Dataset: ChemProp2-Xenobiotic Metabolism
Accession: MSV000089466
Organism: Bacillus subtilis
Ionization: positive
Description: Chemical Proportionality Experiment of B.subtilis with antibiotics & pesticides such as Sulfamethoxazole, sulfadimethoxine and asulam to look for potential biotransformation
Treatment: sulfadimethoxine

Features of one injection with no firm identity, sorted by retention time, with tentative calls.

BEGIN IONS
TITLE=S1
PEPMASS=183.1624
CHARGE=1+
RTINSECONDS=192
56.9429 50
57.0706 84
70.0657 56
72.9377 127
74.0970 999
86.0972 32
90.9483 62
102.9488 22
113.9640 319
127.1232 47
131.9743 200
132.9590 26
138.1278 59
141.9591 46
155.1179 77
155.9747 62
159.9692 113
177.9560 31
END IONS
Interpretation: By mass alone: 138.1278 C9H16N+, 74.0970 C4H12N+, 70.0657 C4H8N+.

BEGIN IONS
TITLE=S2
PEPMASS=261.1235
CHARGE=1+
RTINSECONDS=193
70.0658 856 C4H8N+
86.0971 51 C5H12N+
98.0604 266 C5H8NO+
107.0494 283 C7H7O+
113.0711 48 C5H9N2O+
120.0809 190 C8H10N+
136.0757 999 C8H10NO+
147.0558 107 C8H7N2O+
154.0740 78
155.0816 170 C7H11N2O2+
160.0632 87
177.1020 84 C10H13N2O+
198.0918 43 C13H12NO+
205.0967 46 C11H13N2O2+
215.1180 214 C13H15N2O+
218.1114 51
233.1295 62 C13H17N2O2+
261.1243 463 precursor
END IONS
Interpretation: Likely cyclo(tyrosyl-prolyl), O=C1NC(Cc2ccc(O)cc2)C(=O)N2CCCC12 or a close isomer (C14H16N2O3, [M+H]+).
Structure candidates for C14H16N2O3 [M+H]+, most likely first: cyclo(tyrosyl-prolyl), O=C1NC(Cc2ccc(O)cc2)C(=O)N2CCCC12 (85%) | not listed (15%)

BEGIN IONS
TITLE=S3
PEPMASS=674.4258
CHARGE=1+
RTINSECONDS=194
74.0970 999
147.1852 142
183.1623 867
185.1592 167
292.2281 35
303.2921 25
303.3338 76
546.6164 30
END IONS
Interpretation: Candidate ion formulas, none certain: C38H60NO9+ (65% of fragment height). By mass alone: 74.0970 C4H12N+.

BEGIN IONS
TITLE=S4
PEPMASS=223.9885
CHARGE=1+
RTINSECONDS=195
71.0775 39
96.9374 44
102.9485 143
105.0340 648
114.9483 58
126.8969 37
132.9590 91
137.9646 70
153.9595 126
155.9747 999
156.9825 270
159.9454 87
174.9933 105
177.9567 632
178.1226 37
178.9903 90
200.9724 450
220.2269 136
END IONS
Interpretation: Reads as inorganic or metal-containing ion.

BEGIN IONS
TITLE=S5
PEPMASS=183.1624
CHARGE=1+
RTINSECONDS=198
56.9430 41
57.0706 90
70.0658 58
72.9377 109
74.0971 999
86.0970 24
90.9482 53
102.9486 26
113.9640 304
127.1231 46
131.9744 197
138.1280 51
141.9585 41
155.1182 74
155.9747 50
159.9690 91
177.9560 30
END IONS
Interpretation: By mass alone: 138.1280 C9H16N+, 74.0971 C4H12N+.

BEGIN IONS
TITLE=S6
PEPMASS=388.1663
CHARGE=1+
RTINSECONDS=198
59.9096 27
68.0501 191 C4H6N+
70.0658 61 C4H8N+
74.0966 77 C4H12N+
120.0811 298 C8H10N+
121.0648 51 C8H9O+
154.0652 39
156.0800 57
158.9536 27
165.0661 349 C8H9N2O2+
170.0963 31
187.1230 159 C12H15N2+
215.1178 541 C13H15N2O+
243.0858 59
243.1128 999 C14H15N2O2+
303.3313 56
347.3664 31
375.0254 29
END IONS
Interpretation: Ion C23H22N3O3+, likely [M+H]+ of C23H21N3O3; structure open.

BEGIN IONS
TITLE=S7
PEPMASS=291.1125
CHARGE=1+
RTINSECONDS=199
105.0340 21
105.0702 67 C8H9+
137.0459 42
144.0446 109 C9H6NO+
146.0601 999 C9H8NO+
174.0550 95 C10H8NO2+
263.1190 32
266.0919 76
273.1024 22
291.1155 75 precursor
END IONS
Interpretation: Best ion formula, uncertain: C18H15N2O2+. Another ion of the same compound would help confirm this.

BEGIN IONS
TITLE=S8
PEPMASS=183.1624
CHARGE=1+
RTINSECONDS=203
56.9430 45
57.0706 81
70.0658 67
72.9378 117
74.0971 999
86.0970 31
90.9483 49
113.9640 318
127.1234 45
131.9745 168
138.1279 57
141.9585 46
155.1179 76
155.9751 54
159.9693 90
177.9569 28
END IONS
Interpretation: By mass alone: 138.1279 C9H16N+, 74.0971 C4H12N+.

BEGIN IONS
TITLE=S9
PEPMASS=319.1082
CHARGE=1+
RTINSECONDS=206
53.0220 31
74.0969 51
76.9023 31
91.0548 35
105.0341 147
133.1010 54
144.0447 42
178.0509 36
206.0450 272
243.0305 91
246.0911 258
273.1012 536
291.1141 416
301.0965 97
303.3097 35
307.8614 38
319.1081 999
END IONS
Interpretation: Best ion formula, uncertain: C19H15N2O3+.

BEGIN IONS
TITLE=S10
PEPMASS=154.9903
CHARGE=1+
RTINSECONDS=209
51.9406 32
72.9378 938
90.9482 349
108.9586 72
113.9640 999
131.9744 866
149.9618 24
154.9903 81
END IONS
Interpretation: Reads as inorganic or metal-containing ion.

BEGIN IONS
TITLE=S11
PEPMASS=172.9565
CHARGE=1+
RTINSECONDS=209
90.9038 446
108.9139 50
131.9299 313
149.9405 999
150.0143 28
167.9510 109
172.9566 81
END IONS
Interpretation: Reads as inorganic or metal-containing ion.

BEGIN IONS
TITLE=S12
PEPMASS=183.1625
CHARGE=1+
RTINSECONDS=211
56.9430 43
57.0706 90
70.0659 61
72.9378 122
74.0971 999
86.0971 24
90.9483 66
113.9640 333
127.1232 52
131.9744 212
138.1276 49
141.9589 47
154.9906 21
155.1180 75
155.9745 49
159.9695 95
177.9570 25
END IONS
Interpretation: By mass alone: 127.1232 C7H15N2+.

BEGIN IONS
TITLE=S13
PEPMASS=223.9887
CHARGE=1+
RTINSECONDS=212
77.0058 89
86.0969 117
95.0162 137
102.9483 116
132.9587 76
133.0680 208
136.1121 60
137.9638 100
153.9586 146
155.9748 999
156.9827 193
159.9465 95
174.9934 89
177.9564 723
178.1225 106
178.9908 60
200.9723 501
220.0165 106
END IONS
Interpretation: Reads as inorganic or metal-containing ion.

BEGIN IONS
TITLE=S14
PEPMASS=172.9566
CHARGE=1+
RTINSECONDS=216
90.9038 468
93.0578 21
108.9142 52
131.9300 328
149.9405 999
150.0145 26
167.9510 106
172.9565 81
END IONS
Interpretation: Reads as inorganic or metal-containing ion.

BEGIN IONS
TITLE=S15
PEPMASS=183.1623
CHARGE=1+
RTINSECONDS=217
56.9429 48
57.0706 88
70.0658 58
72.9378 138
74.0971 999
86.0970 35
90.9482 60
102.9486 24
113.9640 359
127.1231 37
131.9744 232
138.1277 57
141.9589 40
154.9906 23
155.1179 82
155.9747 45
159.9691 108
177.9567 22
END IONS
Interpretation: By mass alone: 138.1277 C9H16N+.

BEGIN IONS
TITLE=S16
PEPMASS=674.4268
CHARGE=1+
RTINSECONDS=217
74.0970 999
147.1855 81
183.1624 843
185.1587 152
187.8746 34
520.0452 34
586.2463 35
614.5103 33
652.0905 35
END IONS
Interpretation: Candidate ion formulas, none certain: C38H60NO9+ (55% of fragment height). By mass alone: 74.0970 C4H12N+.

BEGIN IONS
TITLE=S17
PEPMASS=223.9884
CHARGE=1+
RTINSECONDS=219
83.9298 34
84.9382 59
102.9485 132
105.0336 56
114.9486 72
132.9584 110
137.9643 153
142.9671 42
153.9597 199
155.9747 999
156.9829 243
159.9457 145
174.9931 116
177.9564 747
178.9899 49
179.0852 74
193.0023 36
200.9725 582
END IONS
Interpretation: Reads as inorganic or metal-containing ion.

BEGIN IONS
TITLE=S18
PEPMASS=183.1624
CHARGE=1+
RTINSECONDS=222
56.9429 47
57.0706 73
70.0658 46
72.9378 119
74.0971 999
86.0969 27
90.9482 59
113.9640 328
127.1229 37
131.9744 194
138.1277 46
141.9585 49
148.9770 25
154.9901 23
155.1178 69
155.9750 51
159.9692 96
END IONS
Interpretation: By mass alone: 74.0971 C4H12N+.

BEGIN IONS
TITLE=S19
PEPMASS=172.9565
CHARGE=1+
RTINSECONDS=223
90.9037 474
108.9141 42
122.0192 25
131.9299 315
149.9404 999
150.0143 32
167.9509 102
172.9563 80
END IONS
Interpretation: Reads as inorganic or metal-containing ion.

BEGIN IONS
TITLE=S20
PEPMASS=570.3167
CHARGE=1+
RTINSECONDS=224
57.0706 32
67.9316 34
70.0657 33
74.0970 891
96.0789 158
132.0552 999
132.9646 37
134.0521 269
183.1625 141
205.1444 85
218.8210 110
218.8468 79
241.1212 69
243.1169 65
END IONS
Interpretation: Candidate ion formulas, none certain: C27H50NNaO8P+ (69% of fragment height). The first would be C27H50NO8P as [M+Na]+. If C27H50NNaO8P+: main product ions: 243.1169 C19H15+, 205.1444 C10H21O4+, 96.0789 C4H11NNa+, 74.0970 C4H12N+.

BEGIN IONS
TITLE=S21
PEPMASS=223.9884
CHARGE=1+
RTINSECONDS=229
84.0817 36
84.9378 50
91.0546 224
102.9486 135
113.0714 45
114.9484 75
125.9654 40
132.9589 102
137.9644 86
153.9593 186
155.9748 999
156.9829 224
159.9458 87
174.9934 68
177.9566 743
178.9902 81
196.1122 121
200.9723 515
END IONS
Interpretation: Reads as inorganic or metal-containing ion.

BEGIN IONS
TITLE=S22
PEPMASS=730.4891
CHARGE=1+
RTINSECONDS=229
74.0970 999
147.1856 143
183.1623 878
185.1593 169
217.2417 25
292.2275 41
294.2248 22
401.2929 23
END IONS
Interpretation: Candidate ion formulas, none certain: C42H68NO9+ (61% of fragment height). The first would be C42H67NO9 as [M+H]+. If C42H68NO9+: fragments: 292.2275 C18H30NO2+, 74.0970 C4H12N+.

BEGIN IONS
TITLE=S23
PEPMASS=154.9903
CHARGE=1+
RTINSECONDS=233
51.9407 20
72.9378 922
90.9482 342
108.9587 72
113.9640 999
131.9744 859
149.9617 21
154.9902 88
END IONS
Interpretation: Reads as inorganic or metal-containing ion.

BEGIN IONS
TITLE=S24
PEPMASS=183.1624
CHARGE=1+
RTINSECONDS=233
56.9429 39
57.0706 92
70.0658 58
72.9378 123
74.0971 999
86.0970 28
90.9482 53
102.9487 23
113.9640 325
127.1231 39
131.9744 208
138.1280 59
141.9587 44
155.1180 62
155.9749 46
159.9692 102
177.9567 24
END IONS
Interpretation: By mass alone: 138.1280 C9H16N+.

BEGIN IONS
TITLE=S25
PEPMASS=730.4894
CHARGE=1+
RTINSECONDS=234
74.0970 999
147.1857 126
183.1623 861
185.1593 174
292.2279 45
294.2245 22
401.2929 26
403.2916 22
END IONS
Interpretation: Candidate ion formulas, none certain: C42H68NO9+ (62% of fragment height). The first would be C42H67NO9 as [M+H]+. If C42H68NO9+: fragment formulas: 292.2279 C18H30NO2+, 74.0970 C4H12N+.
